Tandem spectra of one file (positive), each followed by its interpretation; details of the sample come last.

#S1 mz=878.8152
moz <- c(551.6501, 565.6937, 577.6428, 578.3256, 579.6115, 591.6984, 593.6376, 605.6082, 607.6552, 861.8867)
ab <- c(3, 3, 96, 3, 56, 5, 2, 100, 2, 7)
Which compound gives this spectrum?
Tentative composition C55H108NO6+. A better scan would help confirm this. Observed at 29.1 min.

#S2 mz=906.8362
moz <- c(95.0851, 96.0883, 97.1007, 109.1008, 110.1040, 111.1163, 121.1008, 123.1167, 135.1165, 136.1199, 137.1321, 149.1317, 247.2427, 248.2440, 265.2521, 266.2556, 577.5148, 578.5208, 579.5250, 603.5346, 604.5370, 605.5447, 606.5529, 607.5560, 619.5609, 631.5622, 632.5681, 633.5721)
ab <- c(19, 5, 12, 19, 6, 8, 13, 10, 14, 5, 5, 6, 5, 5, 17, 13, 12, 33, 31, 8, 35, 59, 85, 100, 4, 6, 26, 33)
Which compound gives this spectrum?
Tentative composition C57H110NO6+. The selected precursor is its M+2 isotope peak. Observed at 29.0 min.

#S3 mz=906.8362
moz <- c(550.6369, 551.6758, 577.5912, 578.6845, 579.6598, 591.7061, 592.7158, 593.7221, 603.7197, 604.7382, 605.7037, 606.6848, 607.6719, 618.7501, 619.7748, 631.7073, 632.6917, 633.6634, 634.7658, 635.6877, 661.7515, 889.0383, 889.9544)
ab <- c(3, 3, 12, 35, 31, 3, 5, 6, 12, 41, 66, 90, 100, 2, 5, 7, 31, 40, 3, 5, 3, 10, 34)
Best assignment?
Tentative composition C57H110NO6+. The selected precursor is its M+2 isotope peak. Observed at 29.0 min.

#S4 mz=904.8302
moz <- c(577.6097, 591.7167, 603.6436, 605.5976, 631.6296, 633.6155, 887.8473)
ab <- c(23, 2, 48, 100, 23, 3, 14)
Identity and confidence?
Tentative composition C57H110NO6+. Observed at 29.0 min.

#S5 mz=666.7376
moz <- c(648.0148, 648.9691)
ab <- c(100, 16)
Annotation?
Likely inorganic or metal-containing ion. A better scan would help confirm this. Estimated probability 0.78. Observed at 28.9 min.

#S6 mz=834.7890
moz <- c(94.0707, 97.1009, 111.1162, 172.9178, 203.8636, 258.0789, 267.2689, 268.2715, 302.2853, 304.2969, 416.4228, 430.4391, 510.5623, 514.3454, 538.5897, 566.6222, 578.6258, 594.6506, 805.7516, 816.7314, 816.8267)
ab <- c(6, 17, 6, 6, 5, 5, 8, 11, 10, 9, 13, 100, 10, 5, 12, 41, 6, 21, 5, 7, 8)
ann <- c(NA, "C7H13+", "C8H15+", NA, NA, NA, NA, NA, NA, NA, "C29H54N+", "C30H56N+", NA, NA, "C36H76NO+", "C38H80NO+", NA, NA, NA, NA, NA)
What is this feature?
A weak lead: Cer 53:2;O4, C53H103NO5, [M+H]+. Estimated probability 0.62. Observed at 28.9 min.

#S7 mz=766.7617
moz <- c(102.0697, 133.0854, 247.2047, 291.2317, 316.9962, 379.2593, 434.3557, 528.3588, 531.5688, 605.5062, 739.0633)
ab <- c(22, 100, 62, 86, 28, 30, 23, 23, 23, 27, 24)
ann <- c(NA, NA, "C17H27O+", "C19H31O2+", NA, NA, NA, NA, NA, NA, NA)
Annotation?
Tentative composition C49H100NO4+. Observed at 29.1 min.

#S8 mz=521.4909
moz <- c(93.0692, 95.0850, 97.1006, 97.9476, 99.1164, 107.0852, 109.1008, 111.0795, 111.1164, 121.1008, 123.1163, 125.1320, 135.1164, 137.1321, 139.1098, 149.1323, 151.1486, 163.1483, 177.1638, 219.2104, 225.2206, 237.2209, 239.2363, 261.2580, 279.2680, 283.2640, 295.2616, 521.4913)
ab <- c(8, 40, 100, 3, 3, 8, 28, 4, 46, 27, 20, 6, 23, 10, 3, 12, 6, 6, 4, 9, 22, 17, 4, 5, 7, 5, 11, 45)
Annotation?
Candidate ion formulas, none certain: C34H65O3+, score 0.89. If C34H65O3+: peaks explained: 295.2616 C19H35O2+, 279.2680 C19H35O+, 261.2580 C19H33+, 239.2363 C16H31O+, 237.2209 C16H29O+, 225.2206 C15H29O+, 219.2104 C16H27+, 163.1483 C12H19+, 151.1486 C11H19+, 149.1323 C11H17+, 137.1321 C10H17+, 135.1164 C10H15+, 125.1320 C9H17+, 123.1163 C9H15+, 121.1008 C9H13+, 111.1164 C8H15+, 109.1008 C8H13+, 107.0852 C8H11+, 97.1006 C7H13+, 95.0850 C7H11+, 93.0692 C7H9+. Observed at 29.0 min.

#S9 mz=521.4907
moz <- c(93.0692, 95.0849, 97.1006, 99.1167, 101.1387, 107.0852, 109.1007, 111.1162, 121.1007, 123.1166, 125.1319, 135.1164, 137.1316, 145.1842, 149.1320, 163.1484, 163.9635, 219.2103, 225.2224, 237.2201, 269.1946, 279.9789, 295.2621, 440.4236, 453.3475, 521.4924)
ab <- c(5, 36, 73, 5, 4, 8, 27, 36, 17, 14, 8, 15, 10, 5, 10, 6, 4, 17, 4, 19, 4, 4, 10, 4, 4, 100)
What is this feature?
Candidate ion formulas, none certain: C34H65O3+, score 0.86. If C34H65O3+: peaks explained: 295.2621 C19H35O2+, 237.2201 C16H29O+, 219.2103 C16H27+, 163.1484 C12H19+, 149.1320 C11H17+, 137.1316 C10H17+, 135.1164 C10H15+, 125.1319 C9H17+, 123.1166 C9H15+, 121.1007 C9H13+, 111.1162 C8H15+, 109.1007 C8H13+, 107.0852 C8H11+, 99.1167 C7H15+, 97.1006 C7H13+, 95.0849 C7H11+, 93.0692 C7H9+. Observed at 29.1 min.

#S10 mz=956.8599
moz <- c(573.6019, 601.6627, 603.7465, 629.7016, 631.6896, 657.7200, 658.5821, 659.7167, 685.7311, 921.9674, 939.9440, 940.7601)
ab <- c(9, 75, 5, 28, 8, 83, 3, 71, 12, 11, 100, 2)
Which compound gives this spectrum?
Tentative composition C61H114NO6+. Observed at 29.0 min.

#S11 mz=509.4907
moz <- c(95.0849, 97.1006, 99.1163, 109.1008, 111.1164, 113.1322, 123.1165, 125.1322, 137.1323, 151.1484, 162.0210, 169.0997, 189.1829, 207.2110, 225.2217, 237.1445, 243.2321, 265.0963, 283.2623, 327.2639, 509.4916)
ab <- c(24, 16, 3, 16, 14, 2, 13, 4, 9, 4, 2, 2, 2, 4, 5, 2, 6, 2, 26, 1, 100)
ann <- c("C7H11+", "C7H13+", "C7H15+", "C8H13+", "C8H15+", "C8H17+", "C9H15+", "C9H17+", "C10H17+", "C11H19+", NA, NA, NA, "C15H27+", "C15H29O+", NA, "C15H31O2+", NA, "C18H35O2+", NA, "precursor")
Annotation?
Tentative composition C33H65O3+. Estimated probability 0.66. Observed at 29.1 min.

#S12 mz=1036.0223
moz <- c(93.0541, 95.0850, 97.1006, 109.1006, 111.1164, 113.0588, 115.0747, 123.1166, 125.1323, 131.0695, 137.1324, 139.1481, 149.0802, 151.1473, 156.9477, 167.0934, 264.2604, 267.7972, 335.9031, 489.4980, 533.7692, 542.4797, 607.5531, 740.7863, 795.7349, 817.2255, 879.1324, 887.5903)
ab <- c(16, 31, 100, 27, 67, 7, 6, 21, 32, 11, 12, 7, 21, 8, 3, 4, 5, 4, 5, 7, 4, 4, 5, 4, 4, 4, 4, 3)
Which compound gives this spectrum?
Low-mass fragments fit 151.1473 C11H19+, 139.1481 C10H19+, 137.1324 C10H17+, 125.1323 C9H17+, 123.1166 C9H15+, 111.1164 C8H15+, 109.1006 C8H13+, 97.1006 C7H13+, 95.0850 C7H11+, 93.0541 C3H9O3+. Observed at 29.1 min.

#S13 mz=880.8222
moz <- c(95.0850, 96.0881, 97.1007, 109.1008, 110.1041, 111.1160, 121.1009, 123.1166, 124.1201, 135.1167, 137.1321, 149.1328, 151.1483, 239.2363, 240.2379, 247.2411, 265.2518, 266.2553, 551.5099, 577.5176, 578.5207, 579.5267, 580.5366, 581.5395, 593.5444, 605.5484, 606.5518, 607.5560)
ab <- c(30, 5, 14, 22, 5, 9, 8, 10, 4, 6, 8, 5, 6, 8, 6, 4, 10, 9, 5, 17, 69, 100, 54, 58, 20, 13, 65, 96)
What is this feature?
Ion formula C55H108NO6+; adduct and structure open. The selected precursor is its M+2 isotope peak. Observed at 29.1 min.

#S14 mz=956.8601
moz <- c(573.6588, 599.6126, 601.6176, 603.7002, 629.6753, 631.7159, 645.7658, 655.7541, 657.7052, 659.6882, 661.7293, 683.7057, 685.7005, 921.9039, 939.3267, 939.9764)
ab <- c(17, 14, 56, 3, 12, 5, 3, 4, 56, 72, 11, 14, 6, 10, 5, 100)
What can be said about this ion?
Tentative composition C61H114NO6+. Observed at 29.2 min.

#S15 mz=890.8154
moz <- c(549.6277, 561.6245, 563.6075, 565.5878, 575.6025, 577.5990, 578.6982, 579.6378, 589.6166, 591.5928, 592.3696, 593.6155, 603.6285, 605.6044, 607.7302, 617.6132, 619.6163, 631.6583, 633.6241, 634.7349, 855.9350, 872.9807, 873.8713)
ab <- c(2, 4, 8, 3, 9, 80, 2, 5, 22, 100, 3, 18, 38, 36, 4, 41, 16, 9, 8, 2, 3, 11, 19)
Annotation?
Tentative composition C56H108NO6+. Observed at 28.9 min.

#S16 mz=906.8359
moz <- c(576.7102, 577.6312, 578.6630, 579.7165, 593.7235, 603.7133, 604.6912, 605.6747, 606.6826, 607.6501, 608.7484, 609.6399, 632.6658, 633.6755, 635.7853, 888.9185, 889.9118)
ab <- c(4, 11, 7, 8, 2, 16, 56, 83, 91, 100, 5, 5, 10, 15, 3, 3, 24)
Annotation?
Tentative composition C57H110NO6+. The selected precursor is its M+2 isotope peak. Observed at 29.2 min.

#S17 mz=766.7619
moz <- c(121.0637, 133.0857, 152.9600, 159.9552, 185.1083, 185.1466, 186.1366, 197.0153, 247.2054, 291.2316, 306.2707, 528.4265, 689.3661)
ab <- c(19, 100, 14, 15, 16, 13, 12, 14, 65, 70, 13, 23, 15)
ann <- c("C8H9O+", NA, NA, NA, NA, NA, NA, NA, "C17H27O+", "C19H31O2+", NA, NA, NA)
Identity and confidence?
Tentative composition C49H100NO4+. Observed at 29.0 min.

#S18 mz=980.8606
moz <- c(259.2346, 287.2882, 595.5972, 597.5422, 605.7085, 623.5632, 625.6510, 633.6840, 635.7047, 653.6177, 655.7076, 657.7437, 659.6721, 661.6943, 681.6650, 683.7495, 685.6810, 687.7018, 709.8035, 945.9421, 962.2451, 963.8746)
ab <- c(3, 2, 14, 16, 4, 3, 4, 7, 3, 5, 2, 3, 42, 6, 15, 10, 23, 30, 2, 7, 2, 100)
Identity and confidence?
Tentative composition C63H114NO6+. Observed at 29.0 min.

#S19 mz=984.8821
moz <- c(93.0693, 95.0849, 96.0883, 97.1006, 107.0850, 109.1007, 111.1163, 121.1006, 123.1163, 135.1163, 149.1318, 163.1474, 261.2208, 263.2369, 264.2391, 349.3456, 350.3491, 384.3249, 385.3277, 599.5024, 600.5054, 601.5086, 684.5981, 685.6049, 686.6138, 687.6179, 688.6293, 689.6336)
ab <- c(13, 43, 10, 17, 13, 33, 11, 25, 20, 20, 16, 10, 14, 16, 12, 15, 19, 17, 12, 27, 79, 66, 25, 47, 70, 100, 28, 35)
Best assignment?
Tentative composition C63H116NO6+. The selected precursor is its M+2 isotope peak. Observed at 29.2 min.

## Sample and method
Source given for the study: soil microbial community
Instrument: LTQ Orbitrap Velos Pro
Sample: time: 20 min after wet-up; method: LC-MS/MS positive mode, reversed-phase lipidomics; treatment: rewetting with water to 19% gravimetric water; material: arid grassland soil
Project: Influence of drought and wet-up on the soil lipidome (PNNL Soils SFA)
Tags: soil lipidomics, drought, wet-up
